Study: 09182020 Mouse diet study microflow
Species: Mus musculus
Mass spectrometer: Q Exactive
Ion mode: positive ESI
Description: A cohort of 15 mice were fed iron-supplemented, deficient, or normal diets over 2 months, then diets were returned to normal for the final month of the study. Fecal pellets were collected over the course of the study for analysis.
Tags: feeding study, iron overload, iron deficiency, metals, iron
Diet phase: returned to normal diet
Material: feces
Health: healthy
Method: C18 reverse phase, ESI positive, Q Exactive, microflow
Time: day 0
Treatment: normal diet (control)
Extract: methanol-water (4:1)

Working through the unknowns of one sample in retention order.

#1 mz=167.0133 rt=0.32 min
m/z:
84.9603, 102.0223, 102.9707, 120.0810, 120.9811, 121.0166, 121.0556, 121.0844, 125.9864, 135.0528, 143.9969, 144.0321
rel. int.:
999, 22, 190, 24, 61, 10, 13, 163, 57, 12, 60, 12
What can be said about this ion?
Reads as inorganic or metal-containing ion.

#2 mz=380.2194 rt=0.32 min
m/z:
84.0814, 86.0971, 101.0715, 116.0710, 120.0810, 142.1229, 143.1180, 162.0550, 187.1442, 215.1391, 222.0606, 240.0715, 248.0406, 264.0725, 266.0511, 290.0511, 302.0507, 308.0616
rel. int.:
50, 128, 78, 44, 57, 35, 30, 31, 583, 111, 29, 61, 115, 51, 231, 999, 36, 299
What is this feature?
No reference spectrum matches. Formula: undetermined. By mass alone: 120.0810 C8H10N+, 101.0715 C4H9N2O+, 86.0971 C5H12N+, 84.0814 C5H10N+.

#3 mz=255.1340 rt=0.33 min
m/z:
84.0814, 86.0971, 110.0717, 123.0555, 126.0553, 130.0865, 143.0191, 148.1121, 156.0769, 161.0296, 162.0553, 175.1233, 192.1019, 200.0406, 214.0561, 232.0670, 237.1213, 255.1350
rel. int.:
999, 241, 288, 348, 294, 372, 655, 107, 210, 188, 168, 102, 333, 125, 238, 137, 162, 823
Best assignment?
Assigned ions: 130.0865 C6H12NO2+, 123.0555 C6H7N2O+, 84.0814 C5H10N+. Ion formula probably C12H19N2O4+. Likely class: Carboxylic acids and derivatives.

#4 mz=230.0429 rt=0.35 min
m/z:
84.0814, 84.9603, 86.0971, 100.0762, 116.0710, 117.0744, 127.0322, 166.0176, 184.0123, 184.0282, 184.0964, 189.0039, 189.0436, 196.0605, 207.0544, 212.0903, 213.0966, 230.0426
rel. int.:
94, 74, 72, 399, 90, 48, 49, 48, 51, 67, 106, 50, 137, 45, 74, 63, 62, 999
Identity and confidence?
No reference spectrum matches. Formula: undetermined. By mass alone: 116.0710 C5H10NO2+.

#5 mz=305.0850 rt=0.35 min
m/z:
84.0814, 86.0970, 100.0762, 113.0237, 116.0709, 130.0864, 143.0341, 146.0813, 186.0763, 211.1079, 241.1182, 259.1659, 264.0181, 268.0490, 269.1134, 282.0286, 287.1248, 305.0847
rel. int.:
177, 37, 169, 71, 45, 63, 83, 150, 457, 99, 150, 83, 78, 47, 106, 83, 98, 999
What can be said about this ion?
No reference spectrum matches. Formula: undetermined. By mass alone: 146.0813 C6H12NO3+, 143.0341 C6H7O4+, 130.0864 C6H12NO2+, 116.0709 C5H10NO2+, 113.0237 C5H5O3+, 100.0762 C5H10NO+, 86.0970 C5H12N+, 84.0814 C5H10N+. Possible markers: 84.0814 (lysine or pipecolate immonium).

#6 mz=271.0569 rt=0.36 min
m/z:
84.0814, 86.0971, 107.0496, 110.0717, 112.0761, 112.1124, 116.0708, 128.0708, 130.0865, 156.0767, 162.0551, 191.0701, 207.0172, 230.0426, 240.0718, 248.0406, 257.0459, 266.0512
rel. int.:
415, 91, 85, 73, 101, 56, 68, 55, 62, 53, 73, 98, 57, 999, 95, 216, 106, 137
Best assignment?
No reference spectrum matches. Formula: undetermined. By mass alone: 128.0708 C6H10NO2+, 112.0761 C6H10NO+, 107.0496 C7H7O+.

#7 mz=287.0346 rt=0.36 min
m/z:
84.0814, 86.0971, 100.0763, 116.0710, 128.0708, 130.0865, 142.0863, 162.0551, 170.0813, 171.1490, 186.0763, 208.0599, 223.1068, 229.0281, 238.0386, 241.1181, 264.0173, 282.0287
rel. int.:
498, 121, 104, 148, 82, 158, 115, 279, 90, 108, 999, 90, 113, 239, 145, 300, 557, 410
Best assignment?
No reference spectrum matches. Formula: undetermined. By mass alone: 128.0708 C6H10NO2+, 84.0814 C5H10N+. Possible markers: 84.0814 (lysine or pipecolate immonium).

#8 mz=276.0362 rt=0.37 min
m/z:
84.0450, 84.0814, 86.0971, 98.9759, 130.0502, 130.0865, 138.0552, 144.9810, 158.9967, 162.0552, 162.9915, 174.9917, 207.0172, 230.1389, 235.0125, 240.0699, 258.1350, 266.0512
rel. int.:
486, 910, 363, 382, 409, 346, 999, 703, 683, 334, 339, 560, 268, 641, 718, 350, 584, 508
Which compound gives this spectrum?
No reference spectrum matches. Formula: undetermined. By mass alone: 130.0502 C5H8NO3+, 84.0450 C4H6NO+. Possible markers: 84.0450 (glutamate or glutamine fragment).

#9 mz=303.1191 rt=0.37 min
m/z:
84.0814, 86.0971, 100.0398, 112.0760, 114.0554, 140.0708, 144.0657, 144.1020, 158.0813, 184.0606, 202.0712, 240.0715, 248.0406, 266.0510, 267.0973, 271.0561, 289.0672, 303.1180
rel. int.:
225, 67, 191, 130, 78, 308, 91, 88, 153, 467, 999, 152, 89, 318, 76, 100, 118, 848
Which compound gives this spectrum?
Main product ions: 202.0712 C8H12NO5+, 184.0606 C8H10NO4+, 140.0708 C7H10NO2+, 84.0814 C5H10N+. Ion C12H19N2O7+, likely [M+H]+ of C12H18N2O7; structure open. Likely class: Carboxylic acids and derivatives.
Ranked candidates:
  0.38 3''-deamino-3''-oxonicotianamine, O=C(O)C(=O)CCNC(CCN1CCC1C(=O)O)C(=O)O as [M+H]+
  0.10 Mugineic acid, O=C(O)C(O)CCNC(C(=O)O)C(O)CN1CCC1C(=O)O as [M+H-H2O]+
  0.52 none of these

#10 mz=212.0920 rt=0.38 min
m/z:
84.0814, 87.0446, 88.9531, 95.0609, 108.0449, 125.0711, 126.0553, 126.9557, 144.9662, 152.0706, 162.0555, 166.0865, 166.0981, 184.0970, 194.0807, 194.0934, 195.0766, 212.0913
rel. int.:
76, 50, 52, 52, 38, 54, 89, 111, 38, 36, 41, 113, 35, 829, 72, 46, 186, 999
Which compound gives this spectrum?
Assigned ions: 194.0807 C10H12NO3+, 184.0970 C9H14NO3+, 166.0865 C9H12NO2+, 126.0553 C6H8NO2+, 87.0446 C4H7O2+, 84.0814 C5H10N+. Ion formula probably C10H14NO4+.

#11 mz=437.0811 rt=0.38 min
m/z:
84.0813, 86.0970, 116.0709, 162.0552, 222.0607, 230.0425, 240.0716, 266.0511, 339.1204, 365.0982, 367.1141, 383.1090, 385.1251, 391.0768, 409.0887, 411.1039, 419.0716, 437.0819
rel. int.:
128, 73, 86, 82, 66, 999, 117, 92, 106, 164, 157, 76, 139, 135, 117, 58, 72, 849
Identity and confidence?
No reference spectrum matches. Formula: undetermined. Precursor loses CH2O2 to 391.0768. By mass alone: 116.0709 C5H10NO2+, 86.0970 C5H12N+, 84.0813 C5H10N+.

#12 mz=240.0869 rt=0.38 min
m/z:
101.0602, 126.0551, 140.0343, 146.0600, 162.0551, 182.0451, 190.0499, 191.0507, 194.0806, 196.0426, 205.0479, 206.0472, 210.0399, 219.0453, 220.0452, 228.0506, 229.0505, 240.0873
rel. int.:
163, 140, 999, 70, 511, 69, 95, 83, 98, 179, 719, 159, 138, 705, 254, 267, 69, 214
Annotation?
Likely calcium adduct ion: CaC6H17N4O2Na+.

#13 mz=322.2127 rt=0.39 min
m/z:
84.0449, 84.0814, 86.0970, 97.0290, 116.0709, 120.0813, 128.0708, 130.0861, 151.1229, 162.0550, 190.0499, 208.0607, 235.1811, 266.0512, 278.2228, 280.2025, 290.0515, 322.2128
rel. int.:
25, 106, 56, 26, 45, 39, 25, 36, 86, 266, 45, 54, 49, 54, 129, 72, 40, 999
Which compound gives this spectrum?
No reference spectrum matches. Tentative formulas, best first: C17H28N3O3+ 0.83. Top candidate: [M+H]+ of C17H27N3O3. Under C17H28N3O3+: fragment formulas: 278.2228 C16H28N3O+, 162.0550 C9H8NO2+, 84.0814 C5H10N+. Precursor loses C2H2O to 280.2025, CO2 to 278.2228.

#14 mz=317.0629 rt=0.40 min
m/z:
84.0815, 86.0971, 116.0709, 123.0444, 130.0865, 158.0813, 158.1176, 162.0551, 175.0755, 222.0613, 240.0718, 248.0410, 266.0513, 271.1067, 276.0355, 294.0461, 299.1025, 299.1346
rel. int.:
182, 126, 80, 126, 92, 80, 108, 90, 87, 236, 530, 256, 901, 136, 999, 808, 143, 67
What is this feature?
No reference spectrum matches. Formula: undetermined. By mass alone: 158.0813 C7H12NO3+, 130.0865 C6H12NO2+, 123.0444 C7H7O2+, 116.0709 C5H10NO2+, 86.0971 C5H12N+.

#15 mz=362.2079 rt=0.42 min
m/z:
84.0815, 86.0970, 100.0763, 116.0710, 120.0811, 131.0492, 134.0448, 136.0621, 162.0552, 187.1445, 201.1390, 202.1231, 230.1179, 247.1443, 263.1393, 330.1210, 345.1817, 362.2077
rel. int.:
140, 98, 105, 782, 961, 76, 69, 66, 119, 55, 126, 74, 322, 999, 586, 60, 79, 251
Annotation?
Main product ions: 247.1443 C14H19N2O2+, 120.0811 C8H10N+. [M+H]+ of C19H27N3O4; a weak lead is Val-Phe-Pro, CC(C)C(N)C(=O)NC(Cc1ccccc1)C(=O)N1CCCC1C(=O)O or something close to it. Likely class: Carboxylic acids and derivatives.

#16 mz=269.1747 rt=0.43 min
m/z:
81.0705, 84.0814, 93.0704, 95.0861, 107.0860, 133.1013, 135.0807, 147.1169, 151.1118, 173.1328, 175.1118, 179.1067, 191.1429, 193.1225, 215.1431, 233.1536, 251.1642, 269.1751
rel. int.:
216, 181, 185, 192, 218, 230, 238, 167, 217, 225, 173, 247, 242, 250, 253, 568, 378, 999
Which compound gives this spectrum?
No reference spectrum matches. Formula: undetermined. Precursor loses H2O to 251.1642, 2 H2O to 233.1536, 3 H2O to 215.1431. By mass alone: 151.1118 C10H15O+, 135.0807 C9H11O+, 133.1013 C10H13+, 107.0860 C8H11+, 95.0861 C7H11+, 93.0704 C7H9+, 84.0814 C5H10N+, 81.0705 C6H9+. Possible markers: 84.0814 (lysine or pipecolate immonium).

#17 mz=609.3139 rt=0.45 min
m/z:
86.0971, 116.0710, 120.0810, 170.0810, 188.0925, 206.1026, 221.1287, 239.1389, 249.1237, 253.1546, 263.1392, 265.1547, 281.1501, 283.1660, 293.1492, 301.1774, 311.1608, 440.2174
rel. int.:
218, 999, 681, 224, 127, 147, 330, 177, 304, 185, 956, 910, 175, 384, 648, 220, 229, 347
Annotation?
Main product ions: 283.1660 C14H23N2O4+, 265.1547 C14H21N2O3+, 263.1392 C14H19N2O3+, 221.1287 C12H17N2O2+, 120.0810 C8H10N+, 116.0710 C5H10NO2+. Ion C29H45N4O10+, likely [M+H]+ of C29H44N4O10; structure open. Likely class: Carboxylic acids and derivatives.

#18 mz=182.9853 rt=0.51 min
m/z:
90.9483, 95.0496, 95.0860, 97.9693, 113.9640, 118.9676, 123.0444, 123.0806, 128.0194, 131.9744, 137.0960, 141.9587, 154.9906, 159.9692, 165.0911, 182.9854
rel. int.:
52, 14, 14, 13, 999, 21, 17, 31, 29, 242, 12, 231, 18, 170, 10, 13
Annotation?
Reads as inorganic or metal-containing ion.

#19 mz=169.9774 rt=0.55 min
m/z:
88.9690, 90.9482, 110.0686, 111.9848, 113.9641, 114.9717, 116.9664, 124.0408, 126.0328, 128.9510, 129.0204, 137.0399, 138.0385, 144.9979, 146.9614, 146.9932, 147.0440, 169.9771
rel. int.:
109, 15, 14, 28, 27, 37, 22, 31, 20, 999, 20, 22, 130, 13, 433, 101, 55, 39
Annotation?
Reads as inorganic or metal-containing ion.

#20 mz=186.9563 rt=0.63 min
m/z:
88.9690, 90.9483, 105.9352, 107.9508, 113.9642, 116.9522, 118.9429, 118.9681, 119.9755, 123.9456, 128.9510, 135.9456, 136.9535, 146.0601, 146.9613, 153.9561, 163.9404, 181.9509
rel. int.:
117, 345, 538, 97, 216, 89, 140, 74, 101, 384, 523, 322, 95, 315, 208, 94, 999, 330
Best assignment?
Reads as inorganic or metal-containing ion.

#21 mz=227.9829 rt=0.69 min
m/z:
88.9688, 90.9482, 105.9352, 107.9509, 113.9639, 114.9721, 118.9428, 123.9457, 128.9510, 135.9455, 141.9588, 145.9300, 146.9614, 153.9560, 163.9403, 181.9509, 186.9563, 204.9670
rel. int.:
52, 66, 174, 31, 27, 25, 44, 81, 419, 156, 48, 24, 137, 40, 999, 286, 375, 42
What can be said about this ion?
Reads as inorganic or metal-containing ion.

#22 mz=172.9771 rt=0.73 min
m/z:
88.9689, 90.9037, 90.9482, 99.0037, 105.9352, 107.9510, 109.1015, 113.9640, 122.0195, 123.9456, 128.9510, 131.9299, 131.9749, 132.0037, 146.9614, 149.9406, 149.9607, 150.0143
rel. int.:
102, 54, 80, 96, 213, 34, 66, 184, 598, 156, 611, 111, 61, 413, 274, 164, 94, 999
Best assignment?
Reads as inorganic or metal-containing ion.

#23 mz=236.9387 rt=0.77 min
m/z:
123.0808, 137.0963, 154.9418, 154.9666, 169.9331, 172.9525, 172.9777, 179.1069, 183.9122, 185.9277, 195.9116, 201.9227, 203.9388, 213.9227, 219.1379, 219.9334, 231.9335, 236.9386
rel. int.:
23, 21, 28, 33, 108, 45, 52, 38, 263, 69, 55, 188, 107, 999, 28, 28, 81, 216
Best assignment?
Reads as inorganic or metal-containing ion.

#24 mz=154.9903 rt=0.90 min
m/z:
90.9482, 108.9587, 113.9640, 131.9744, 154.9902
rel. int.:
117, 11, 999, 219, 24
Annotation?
Reads as inorganic or metal-containing ion.

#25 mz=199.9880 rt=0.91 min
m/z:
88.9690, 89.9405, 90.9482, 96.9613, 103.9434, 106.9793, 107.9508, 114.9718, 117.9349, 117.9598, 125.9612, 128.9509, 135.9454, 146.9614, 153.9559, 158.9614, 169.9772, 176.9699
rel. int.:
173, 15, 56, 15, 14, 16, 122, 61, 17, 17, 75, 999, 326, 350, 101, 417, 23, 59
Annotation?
Reads as inorganic or metal-containing ion.
